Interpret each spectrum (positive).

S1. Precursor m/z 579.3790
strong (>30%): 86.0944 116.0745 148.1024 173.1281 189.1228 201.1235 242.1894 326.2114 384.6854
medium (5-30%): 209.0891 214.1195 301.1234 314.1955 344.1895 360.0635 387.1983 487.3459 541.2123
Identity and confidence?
By mass alone: 86.0944 C5H12N+. Eluted at 4.4 min.

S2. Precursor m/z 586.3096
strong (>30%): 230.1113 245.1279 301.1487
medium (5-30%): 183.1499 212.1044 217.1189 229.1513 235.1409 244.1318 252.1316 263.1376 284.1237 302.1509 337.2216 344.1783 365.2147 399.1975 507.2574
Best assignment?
Tentative composition C26H44N5O10+. This spectrum alone may not be enough to confirm it. (p = 0.52). Eluted at 3.4 min.
Peaks: 183.1499 C10H19N2O+ | 217.1189 C9H17N2O4+ | 235.1409 C8H19N4O4+ | 244.1318 C15H18NO2+ | 245.1279 C14H17N2O2+ | 284.1237 C12H18N3O5+

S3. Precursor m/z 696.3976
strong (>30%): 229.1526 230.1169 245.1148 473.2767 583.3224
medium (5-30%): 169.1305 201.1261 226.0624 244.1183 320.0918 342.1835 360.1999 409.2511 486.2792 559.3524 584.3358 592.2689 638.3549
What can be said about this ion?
Not annotated. Eluted at 4.2 min.

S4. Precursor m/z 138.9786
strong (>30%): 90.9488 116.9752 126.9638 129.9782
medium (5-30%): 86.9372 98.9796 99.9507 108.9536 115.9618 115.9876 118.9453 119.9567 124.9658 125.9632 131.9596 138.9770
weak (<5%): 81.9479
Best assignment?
Reads as inorganic or metal-containing ion. This scan alone may not settle the call. (p = 0.64). Eluted at 10.0 min.

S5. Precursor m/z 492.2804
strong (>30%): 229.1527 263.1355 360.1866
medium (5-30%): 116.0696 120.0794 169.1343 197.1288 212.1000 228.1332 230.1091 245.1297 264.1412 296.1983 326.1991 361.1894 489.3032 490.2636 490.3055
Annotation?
Tentative composition C24H38N5O6+. (p = 0.51). Eluted at 3.4 min.
Peaks: 116.0696 C5H10NO2+ | 120.0794 C8H10N+ | 169.1343 C9H17N2O+ | 197.1288 C10H17N2O2+ | 228.1332 C10H18N3O3+ | 229.1527 C11H21N2O3+ | 360.1866 C14H26N5O6+

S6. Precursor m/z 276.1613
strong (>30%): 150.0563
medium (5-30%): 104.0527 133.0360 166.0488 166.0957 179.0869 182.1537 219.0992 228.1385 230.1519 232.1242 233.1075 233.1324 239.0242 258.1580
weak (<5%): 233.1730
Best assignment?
Tentative composition C13H26NO3S+. Eluted at 4.6 min.

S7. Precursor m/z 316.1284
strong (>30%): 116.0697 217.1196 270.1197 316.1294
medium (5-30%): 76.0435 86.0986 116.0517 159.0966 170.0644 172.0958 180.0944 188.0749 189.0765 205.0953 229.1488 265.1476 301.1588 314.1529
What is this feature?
Tentative composition C16H18N3O4+. Eluted at 2.7 min.

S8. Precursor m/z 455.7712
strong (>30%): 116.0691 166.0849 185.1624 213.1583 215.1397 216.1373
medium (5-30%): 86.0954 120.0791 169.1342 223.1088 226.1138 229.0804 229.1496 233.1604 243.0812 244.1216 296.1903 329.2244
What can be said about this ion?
By mass alone: 116.0691 C5H10NO2+, 86.0954 C5H12N+. Eluted at 3.5 min.

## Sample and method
Organism: Staphylococcus warneri
Mass spectrometer: maXis
Study design: Staphylococcus strains isolated from healthy human skin were cultured and their extracts analysed by LC-MS/MS. The data were used to find non-ribosomal peptides (e.g. lugdunin) by matching spectra to genomes. Some extracts were cleaned with a phospholipid removal kit and others were not.
Sample: setting: healthy human skin isolate; medium: Tryptic Soy Broth; extract: methanol; material: bacterial culture supernatant extract
Dataset: Staphylococcus healthy skin isolates
Accession: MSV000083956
